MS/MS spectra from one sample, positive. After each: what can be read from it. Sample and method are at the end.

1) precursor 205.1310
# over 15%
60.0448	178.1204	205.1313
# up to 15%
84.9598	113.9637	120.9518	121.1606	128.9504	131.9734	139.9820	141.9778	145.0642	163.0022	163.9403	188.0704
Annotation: The ion is C10H18N2NaO+. A better scan would help confirm this. tR 3.4 min.
Annotated peaks: 205.1313: C10H18N2NaO+ precursor; 178.1204: C9H17NNaO+; 60.0448: C2H6NO+

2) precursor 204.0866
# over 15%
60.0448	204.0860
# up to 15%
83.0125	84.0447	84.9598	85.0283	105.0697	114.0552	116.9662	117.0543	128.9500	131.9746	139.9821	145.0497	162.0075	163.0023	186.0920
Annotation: Tentative composition C8H14NO5+. The call may need more than this one scan. tR 3.5 min.
Annotated peaks: 204.0860: C8H14NO5+ precursor; 85.0283: C4H5O2+; 60.0448: C2H6NO+

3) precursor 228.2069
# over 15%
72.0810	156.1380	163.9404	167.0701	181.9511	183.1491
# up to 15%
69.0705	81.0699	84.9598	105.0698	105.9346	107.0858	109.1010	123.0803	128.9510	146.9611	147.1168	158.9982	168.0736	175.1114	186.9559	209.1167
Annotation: Tentative composition C12H26N3O+. tR 3.4 min.
Annotated peaks: 183.1491: C10H19N2O+; 156.1380: C9H18NO+; 123.0803: C8H11O+; 109.1010: C8H13+; 105.0698: C8H9+; 72.0810: C4H10N+; 69.0705: C5H9+

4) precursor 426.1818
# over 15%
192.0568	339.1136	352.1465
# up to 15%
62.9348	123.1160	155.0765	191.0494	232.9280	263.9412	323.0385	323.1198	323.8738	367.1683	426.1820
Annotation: Formula candidates: C24H29NO4P+ (66% of fragment height). tR 3.4 min.

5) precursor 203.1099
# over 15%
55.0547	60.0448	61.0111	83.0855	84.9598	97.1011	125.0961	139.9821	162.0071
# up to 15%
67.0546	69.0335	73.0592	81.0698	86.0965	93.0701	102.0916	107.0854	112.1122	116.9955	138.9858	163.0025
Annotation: The ion is C10H19O2S+. A better scan would help confirm this. tR 3.3 min.
Annotated peaks: 125.0961: C8H13O+; 107.0854: C8H11+; 97.1011: C7H13+; 83.0855: C6H11+; 69.0335: C4H5O+; 67.0546: C5H7+; 61.0111: C2H5S+; 55.0547: C4H7+

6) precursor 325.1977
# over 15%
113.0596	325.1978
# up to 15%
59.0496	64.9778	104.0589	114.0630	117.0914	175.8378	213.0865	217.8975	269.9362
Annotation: By mass alone: 113.0596 C6H9O2+, 59.0496 C3H7O+. tR 3.4 min.

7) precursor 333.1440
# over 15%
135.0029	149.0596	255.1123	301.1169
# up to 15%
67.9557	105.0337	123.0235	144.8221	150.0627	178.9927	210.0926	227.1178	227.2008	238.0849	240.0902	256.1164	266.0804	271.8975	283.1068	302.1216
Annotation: C17H21N2O5+; most likely C17H20N2O5 as [M+H]+. No structure assigned. tR 3.5 min.
Annotated peaks: 301.1169: C16H17N2O4+; 283.1068: C16H15N2O3+; 266.0804: C16H12NO3+; 255.1123: C15H15N2O2+; 149.0596: C9H9O2+; 135.0029: C2H3N2O5+

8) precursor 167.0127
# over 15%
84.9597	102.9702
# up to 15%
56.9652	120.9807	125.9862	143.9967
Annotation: Likely inorganic or metal-containing ion. tR 3.4 min.

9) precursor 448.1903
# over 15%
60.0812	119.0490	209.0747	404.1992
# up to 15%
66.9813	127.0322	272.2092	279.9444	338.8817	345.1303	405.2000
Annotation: By mass alone: 60.0812 C3H10N+. Formula candidates: C22H30N3O5S+ (79% of fragment height). tR 3.4 min.

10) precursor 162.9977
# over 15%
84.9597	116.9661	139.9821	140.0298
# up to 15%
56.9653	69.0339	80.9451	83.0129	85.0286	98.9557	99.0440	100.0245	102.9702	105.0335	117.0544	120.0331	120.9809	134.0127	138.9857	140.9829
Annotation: Likely inorganic or metal-containing ion. A better scan would help confirm this. tR 3.4 min.

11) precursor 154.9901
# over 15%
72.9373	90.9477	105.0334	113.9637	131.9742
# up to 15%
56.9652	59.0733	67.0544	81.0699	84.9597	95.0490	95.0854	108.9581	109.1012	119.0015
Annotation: Likely inorganic or metal-containing ion. tR 3.4 min.

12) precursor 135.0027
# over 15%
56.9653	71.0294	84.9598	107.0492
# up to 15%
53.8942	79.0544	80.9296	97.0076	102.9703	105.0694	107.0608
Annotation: Unknown. tR 3.4 min.

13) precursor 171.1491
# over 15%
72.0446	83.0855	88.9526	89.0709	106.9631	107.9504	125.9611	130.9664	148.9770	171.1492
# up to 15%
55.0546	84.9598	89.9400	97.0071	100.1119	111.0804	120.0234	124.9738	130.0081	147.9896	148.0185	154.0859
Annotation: C9H19N2O+; most likely C9H18N2O as [M+H]+. No structure assigned. Much of the strong signal is not assigned to this ion. tR 3.3 min.

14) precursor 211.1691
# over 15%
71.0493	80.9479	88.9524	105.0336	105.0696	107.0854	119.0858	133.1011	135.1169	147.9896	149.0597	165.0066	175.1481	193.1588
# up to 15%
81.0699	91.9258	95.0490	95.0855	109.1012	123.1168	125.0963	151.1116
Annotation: C13H23O2+; most likely C13H22O2 as [M+H]+. No structure assigned. tR 3.5 min.
Possible structures for C13H22O2 [M+H]+ (probability): C=C1CCC(O)C(C)(C)C1CCC(C)=O: 7%; CC(=O)CCC=C(C)CCC(=O)C(C)C (in silico): 6%; 4-(4-hydroxy-2,6,6-trimethylcyclohexen-1-yl)butan-2-one, CC(=O)CCC1=C(C)CC(O)CC1(C)C: 4%; something else: 83%
Annotated peaks: 193.1588: C13H21O+; 175.1481: C13H19+; 151.1116: C10H15O+; 135.1169: C10H15+; 133.1011: C10H13+; 125.0963: C8H13O+; 123.1168: C9H15+; 109.1012: C8H13+; 107.0854: C8H11+; 105.0696: C8H9+; 95.0855: C7H11+; 95.0490: C6H7O+; 81.0699: C6H9+; 71.0493: C4H7O+

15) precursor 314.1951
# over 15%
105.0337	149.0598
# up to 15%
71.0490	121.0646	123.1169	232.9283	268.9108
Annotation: Tentative composition C16H28NO5+. tR 3.4 min.
Annotated peaks: 149.0598: C9H9O2+; 123.1169: C9H15+; 121.0646: C8H9O+; 105.0337: C7H5O+; 71.0490: C4H7O+

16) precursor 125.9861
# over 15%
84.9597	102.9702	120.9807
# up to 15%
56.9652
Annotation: Probably not a sample metabolite as such: calcium adduct ion, CaC3H4NO2+. tR 3.4 min.

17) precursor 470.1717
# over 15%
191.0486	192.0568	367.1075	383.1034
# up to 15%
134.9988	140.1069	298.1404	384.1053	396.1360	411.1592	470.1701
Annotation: Formula candidates: C22H29N3NaO5S+ (92% of fragment height). tR 3.4 min.

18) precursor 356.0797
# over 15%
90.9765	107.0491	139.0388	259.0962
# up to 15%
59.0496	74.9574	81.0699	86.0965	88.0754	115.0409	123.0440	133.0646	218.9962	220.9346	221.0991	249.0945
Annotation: By mass alone: 139.0388 C7H7O3+, 123.0440 C7H7O2+, 107.0491 C7H7O+, 88.0754 C4H10NO+, 86.0965 C5H12N+, 81.0699 C6H9+, 59.0496 C3H7O+. tR 3.3 min.

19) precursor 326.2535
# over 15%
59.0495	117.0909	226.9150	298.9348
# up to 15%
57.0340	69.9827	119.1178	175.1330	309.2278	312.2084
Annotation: [M+NH4]+ of C15H32O6; a weak lead is PPG (5), CC(O)COC(C)COC(C)COC(C)COC(C)CO or something close to it. tR 3.5 min.
Possible structures for C15H32O6 [M+NH4]+ (probability): PPG (5), CC(O)COC(C)COC(C)COC(C)COC(C)CO: 29%; something else: 71%
Annotated peaks: 309.2278: C15H33O6+; 175.1330: C9H19O3+; 117.0909: C6H13O2+; 59.0495: C3H7O+; 57.0340: C3H5O+

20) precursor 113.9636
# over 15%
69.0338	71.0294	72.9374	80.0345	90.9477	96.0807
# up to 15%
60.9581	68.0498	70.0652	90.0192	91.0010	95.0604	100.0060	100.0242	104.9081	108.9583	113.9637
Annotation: Probably not a sample metabolite as such: iron adduct ion, FeC2H4NO+. A better scan would help confirm this. tR 3.3 min.

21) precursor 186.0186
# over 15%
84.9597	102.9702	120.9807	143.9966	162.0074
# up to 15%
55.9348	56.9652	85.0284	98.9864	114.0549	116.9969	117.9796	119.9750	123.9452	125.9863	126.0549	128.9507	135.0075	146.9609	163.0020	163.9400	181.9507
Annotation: Probably not a sample metabolite as such: calcium adduct ion, CaC4H8N3O3+. tR 3.5 min.

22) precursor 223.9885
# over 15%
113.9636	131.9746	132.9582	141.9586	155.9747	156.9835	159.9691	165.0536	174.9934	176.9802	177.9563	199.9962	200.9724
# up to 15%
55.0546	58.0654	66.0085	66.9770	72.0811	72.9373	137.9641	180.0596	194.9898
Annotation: Likely inorganic or metal-containing ion. tR 3.4 min.
